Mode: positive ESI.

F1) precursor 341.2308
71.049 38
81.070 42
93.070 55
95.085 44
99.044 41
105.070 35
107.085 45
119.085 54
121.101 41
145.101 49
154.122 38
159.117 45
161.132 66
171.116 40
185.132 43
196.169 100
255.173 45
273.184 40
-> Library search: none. Formula: undetermined. Fragments with one fitting formula: 171.116 C13H15+, 161.132 C12H17+, 159.117 C12H15+, 154.122 C9H16NO+, 145.101 C11H13+, 119.085 C9H11+, 107.085 C8H11+, 105.070 C8H9+, 99.044 C5H7O2+, 95.085 C7H11+, 93.070 C7H9+, 81.070 C6H9+, 71.049 C4H7O+. RT = 236 s

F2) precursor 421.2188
81.070 1 C6H9+
93.070 1 C7H9+
95.085 1 C7H11+
107.085 1 C8H11+
119.085 1 C9H11+
121.101 1
130.065 2
139.038 1 C7H7O3+
159.116 1
245.128 2
284.139 2 C18H20O3+•
296.138 1
319.187 14 C17H28NaO4+
320.192 2
402.192 1
403.208 17 C21H32NaO6+ (H2O lost)
404.209 2
421.219 100 C21H34NaO7+ (precursor)
-> C21H34NaO7+; most likely C21H34O7 as [M+Na]+. No structure assigned. RT = 238 s

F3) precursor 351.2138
81.070 2 C6H9+
93.070 1 C7H9+
95.085 2 C7H11+
107.085 2 C8H11+
121.101 1
127.039 1 C6H7O3+
215.127 3 C11H19O4+
227.081 4
304.072 1
305.079 2
315.062 2
315.194 1
323.089 2
333.075 8
333.204 12 C18H30NaO4+ (H2O lost)
334.079 2
334.206 2
351.213 100 C18H32NaO5+ (precursor)
-> Ion formula probably C18H32NaO5+. RT = 238 s

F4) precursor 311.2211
67.054 14 C5H7+
81.070 38 C6H9+
93.070 27 C7H9+
95.085 34 C7H11+
99.080 14 C6H11O+
105.070 19 C8H9+
107.085 25 C8H11+
109.101 15 C8H13+
119.085 24 C9H11+
121.101 33
131.085 14 C10H11+
133.101 27
145.101 17 C11H13+
147.117 24 C11H15+
150.091 100
161.132 18 C12H17+
239.179 13 C18H23+ (H8O4 lost)
275.200 40 C18H27O2+ (2 H2O lost)
-> The ion is C18H31O4+. RT = 238 s

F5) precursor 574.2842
81.070 14 C6H9+
84.081 14 C5H10N+
95.085 3
99.044 14 C5H7O2+
102.091 11 C5H12NO+
115.039 12 C5H7O3+
123.117 42 C9H15+
145.049 4 C6H9O4+
159.065 82 C7H11O4+
176.091 5 C7H14NO4+
216.123 100 C10H18NO4+
217.126 5
242.138 5 C12H20NO4+
320.133 4 C13H22NO8+
360.164 69 C16H26NO8+
361.167 6
386.180 4
574.284 46 C27H44NO12+ (precursor)
-> Ion formula probably C27H44NO12+. RT = 239 s

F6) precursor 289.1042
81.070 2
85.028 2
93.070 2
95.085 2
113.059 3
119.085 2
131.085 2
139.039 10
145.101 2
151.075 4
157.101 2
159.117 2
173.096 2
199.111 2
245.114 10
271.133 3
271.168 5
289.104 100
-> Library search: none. Formula: undetermined. Precursor loses CO2 to 245.114. Fragments with one fitting formula: 159.117 C12H15+, 157.101 C12H13+, 145.101 C11H13+, 139.039 C7H7O3+, 131.085 C10H11+, 119.085 C9H11+, 113.059 C6H9O2+, 95.085 C7H11+, 93.070 C7H9+, 85.028 C4H5O2+, 81.070 C6H9+. RT = 241 s

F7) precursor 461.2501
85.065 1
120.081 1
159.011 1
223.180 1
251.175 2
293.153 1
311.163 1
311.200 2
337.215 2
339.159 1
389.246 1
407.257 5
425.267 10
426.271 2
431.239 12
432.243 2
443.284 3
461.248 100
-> Ion formula probably C24H38NaO7+. This scan alone may not settle the call. RT = 242 s

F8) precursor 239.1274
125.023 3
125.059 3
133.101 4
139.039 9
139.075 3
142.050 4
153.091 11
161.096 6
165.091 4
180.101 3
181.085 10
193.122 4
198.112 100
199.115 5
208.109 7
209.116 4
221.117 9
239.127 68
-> C13H19O4+; most likely C13H18O4 as [M+H]+. No structure assigned. Much of the strong signal is not assigned to this ion. RT = 242 s

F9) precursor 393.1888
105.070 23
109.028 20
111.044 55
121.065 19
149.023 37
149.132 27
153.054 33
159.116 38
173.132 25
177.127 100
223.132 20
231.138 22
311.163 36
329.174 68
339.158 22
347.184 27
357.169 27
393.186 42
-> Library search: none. Tentative formulas, best first: C21H29O7+, score 0.81. Top candidate: [M+H]+ of C21H28O7. Assuming C21H29O7+: assigned ions: 357.169 C21H25O5+, 347.184 C20H27O5+, 339.158 C21H23O4+, 329.174 C20H25O4+, 311.163 C20H23O3+, 231.138 C15H19O2+, 223.132 C13H19O3+, 177.127 C12H17O+, 173.132 C13H17+, 159.116 C12H15+, 153.054 C8H9O3+, 149.132 C11H17+, 149.023 C8H5O3+, 121.065 C8H9O+, 111.044 C6H7O2+, 109.028 C6H5O2+, 105.070 C8H9+. Precursor loses 2 H2O to 357.169, CH2O2 to 347.184, CH2O2 + H2O to 329.174, C6H10O5 to 231.138. RT = 243 s

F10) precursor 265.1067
83.049 4
127.039 100 C6H7O3+
128.042 4
135.044 2
139.039 35 C7H7O3+
140.042 2
159.080 1
160.088 1
177.090 2
187.075 2
188.082 2
191.106 1
203.106 73 C13H15O2+ (CH2O3 lost)
204.109 5
219.101 6 C13H15O3+ (CH2O2 lost)
221.116 1
247.096 6 C14H15O4+ (H2O lost)
265.106 6 C14H17O5+ (precursor)
-> C14H17O5+; most likely C14H16O5 as [M+H]+. No structure assigned. This scan alone may not settle the call. RT = 243 s

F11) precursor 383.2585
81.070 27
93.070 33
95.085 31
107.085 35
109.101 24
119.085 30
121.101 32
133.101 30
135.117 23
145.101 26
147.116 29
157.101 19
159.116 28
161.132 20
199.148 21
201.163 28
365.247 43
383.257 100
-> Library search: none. Formula: undetermined. Fragments with one fitting formula: 161.132 C12H17+, 159.116 C12H15+, 157.101 C12H13+, 147.116 C11H15+, 145.101 C11H13+, 135.117 C10H15+, 119.085 C9H11+, 109.101 C8H13+, 107.085 C8H11+, 95.085 C7H11+, 93.070 C7H9+, 81.070 C6H9+. RT = 244 s

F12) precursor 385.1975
59.049 4 C3H7O+
81.070 1
86.096 3
95.085 1
107.085 1
116.070 1
117.091 1
157.097 1
163.036 4 C7H8NaO3+
201.006 2
225.159 2
245.151 59 C14H22NaO2+
246.154 6
313.140 2 C17H22NaO4+ (C4H8O lost)
321.027 2
339.038 4
367.263 1
385.197 100 C21H30NaO5+ (precursor)
-> C21H30NaO5+; most likely C21H30O5 as [M+Na]+. No structure assigned. RT = 246 s.
Possible structures for C21H30O5 [M+Na]+ (probability): Talarolutin A, CC1CC(=O)C2=C(O1)OC1(C)CCC3C(C)(C)C(O)CC(=O)C3(C)C1C2 (9%); CC1CC(=O)C2=C(O1)OC1(C)CCC3(O)C(C)(C)CCC(=O)C3(C)C1C2 (6%); none of these (85%)

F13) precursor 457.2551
69.070 2 C5H9+
111.117 3 C8H15+
121.101 1
139.112 1
152.080 2
161.057 1 C8H10NaO2+
191.067 25 C9H12NaO3+
192.075 11
265.158 1
281.152 1
289.140 1 C15H22NaO4+
299.161 1
321.166 1
327.156 5 C18H24NaO4+
328.163 4 C18H25NaO4+•
403.263 1
421.278 1
457.255 100 C25H38NaO6+ (precursor)
-> C25H38NaO6+; most likely C25H38O6 as [M+Na]+. No structure assigned. RT = 247 s

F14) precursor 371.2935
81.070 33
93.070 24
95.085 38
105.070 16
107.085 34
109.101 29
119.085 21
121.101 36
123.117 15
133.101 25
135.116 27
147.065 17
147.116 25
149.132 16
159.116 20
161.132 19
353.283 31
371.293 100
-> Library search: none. Formula: undetermined. Precursor loses H2O to 353.283. Fragments with one fitting formula: 161.132 C12H17+, 159.116 C12H15+, 149.132 C11H17+, 147.116 C11H15+, 147.065 C6H11O4+, 135.116 C10H15+, 123.117 C9H15+, 119.085 C9H11+, 109.101 C8H13+, 107.085 C8H11+, 105.070 C8H9+, 95.085 C7H11+, 93.070 C7H9+, 81.070 C6H9+. RT = 249 s

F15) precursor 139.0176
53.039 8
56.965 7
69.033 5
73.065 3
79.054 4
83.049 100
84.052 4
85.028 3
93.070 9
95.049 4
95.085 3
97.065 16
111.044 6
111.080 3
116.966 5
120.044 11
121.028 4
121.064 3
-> Likely calcium adduct ion: CaC4H7N2O+. This scan alone may not settle the call. RT = 249 s

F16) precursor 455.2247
81.070 2 C6H9+
95.085 2 C7H11+
99.080 2 C6H11O+
107.085 2 C8H11+
111.080 2 C7H11O+
121.101 2
123.117 2 C9H15+
127.050 2 C5H7N2O2+
306.140 2
313.163 10 C15H22N4NaO2+
321.189 5 C14H26N4NaO3+
331.173 14 C15H24N4NaO3+
349.184 33 C15H26N4NaO4+
350.186 3
365.044 3
419.258 2
437.271 3
455.225 100 C22H32N4NaO5+ (precursor)
-> C22H32N4NaO5+; most likely C22H32N4O5 as [M+Na]+. No structure assigned. RT = 249 s.
Possible structures for C22H32N4O5 [M+Na]+ (probability): CC(C)CC1NC(=O)C(C)N(C)C(=O)CNC(=O)C(C(O)c2ccccc2)N(C)C1=O (51%); none of these (49%)

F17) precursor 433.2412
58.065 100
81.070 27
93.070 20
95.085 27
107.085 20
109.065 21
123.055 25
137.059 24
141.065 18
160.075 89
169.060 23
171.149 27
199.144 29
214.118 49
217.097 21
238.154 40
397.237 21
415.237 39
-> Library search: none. Formula: undetermined. Fragments with one fitting formula: 171.149 C9H19N2O+, 169.060 C7H9N2O3+, 141.065 C6H9N2O2+, 123.055 C6H7N2O+, 109.065 C7H9O+, 107.085 C8H11+, 95.085 C7H11+, 93.070 C7H9+, 81.070 C6H9+, 58.065 C3H8N+. RT = 250 s

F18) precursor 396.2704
81.070 4 C6H9+
83.049 4 C5H7O+
93.070 3 C7H9+
95.049 7 C6H7O+
95.085 4 C7H11+
105.070 4 C8H9+
107.085 4 C8H11+
111.044 9 C6H7O2+
121.101 3
133.101 4
139.039 3 C7H7O3+
159.116 3 C12H15+
161.132 4 C12H17+
197.080 5 C10H13O4+
207.137 5 C13H19O2+
221.152 4
331.189 4
396.273 100 C20H39NNaO5+ (precursor)
-> C20H39NNaO5+; most likely C20H39NO5 as [M+Na]+. No structure assigned. Another ion of the same compound would help confirm this. RT = 250 s

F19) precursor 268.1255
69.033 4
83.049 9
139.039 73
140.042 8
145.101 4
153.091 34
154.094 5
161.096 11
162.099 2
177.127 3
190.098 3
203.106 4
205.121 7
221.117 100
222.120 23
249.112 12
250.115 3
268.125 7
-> Ion formula probably C14H19O5+. The selected precursor is its M+1 isotope peak. RT = 250 s

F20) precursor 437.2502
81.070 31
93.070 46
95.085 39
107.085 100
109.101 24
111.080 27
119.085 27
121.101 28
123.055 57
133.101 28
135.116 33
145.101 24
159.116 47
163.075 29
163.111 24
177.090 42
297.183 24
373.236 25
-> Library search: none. Formula: undetermined. Fragments with one fitting formula: 163.111 C11H15O+, 159.116 C12H15+, 145.101 C11H13+, 135.116 C10H15+, 123.055 C6H7N2O+, 119.085 C9H11+, 111.080 C7H11O+, 109.101 C8H13+, 107.085 C8H11+, 95.085 C7H11+, 93.070 C7H9+, 81.070 C6H9+. RT = 251 s

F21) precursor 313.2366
67.054 43 C5H7+
81.070 77 C6H9+
93.070 43 C7H9+
95.085 49 C7H11+
107.085 40 C8H11+
109.101 48 C8H13+
119.085 22 C9H11+
121.101 50
123.117 60 C9H15+
135.117 41 C10H15+
149.096 24 C10H13O+
149.132 36 C11H17+
163.111 20 C11H15O+
168.101 100
179.106 20
217.085 39
221.117 20
277.215 68 C18H29O2+ (2 H2O lost)
-> The ion is C18H33O4+. RT = 252 s

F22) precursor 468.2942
81.070 24 C6H9+
85.065 34 C5H9O+
95.085 31 C7H11+
107.085 38 C8H11+
109.065 20 C7H9O+
111.080 20 C7H11O+
113.096 35 C7H13O+
121.101 24
137.096 32 C9H13O+
151.038 23 C8H7O3+
165.091 23 C10H13O2+
271.132 23
289.143 33
289.179 37 C18H25O3+
379.225 40 C25H31O3+ (H11NO4 lost)
397.236 94 C25H33O4+ (H9NO3 lost)
415.247 100 C25H35O5+ (2 H2O + NH3 lost)
433.258 82 C25H37O6+ (H2O + NH3 lost)
-> Ion formula probably C25H42NO7+. RT = 252 s

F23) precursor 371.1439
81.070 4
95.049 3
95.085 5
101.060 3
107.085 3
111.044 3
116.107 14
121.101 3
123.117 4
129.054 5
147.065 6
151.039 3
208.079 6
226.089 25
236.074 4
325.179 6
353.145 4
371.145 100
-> Ion formula probably C19H24NaO6+. This scan alone may not settle the call. RT = 253 s

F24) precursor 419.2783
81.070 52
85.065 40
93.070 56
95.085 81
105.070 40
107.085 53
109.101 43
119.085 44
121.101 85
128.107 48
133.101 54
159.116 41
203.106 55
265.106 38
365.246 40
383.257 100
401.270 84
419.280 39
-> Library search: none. Formula: undetermined. Precursor loses 2 H2O to 383.257, 3 H2O to 365.246. Fragments with one fitting formula: 159.116 C12H15+, 128.107 C7H14NO+, 119.085 C9H11+, 109.101 C8H13+, 107.085 C8H11+, 105.070 C8H9+, 95.085 C7H11+, 93.070 C7H9+, 85.065 C5H9O+, 81.070 C6H9+. RT = 254 s

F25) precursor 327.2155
81.070 38 C6H9+
86.096 8
87.044 45 C4H7O2+
93.070 8 C7H9+
95.085 16 C7H11+
105.070 12 C8H9+
107.085 16 C8H11+
109.101 10 C8H13+
115.039 36 C5H7O3+
119.085 11 C9H11+
121.101 25
135.116 7 C10H15+
145.101 8 C11H13+
175.148 16 C13H19+
177.163 44 C13H21+
273.184 17 C18H25O2+ (3 H2O lost)
287.088 100
291.197 9
-> Ion formula probably C18H31O5+. RT = 254 s

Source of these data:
Sample origin: Alternaria
Mass spectrometer: Q Exactive
Study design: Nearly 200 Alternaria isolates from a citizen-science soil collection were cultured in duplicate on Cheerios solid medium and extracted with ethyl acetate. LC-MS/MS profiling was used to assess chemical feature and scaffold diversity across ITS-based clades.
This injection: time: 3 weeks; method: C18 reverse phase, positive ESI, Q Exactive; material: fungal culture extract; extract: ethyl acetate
Project: Chemical and Genetic Fungal Diversity
Repository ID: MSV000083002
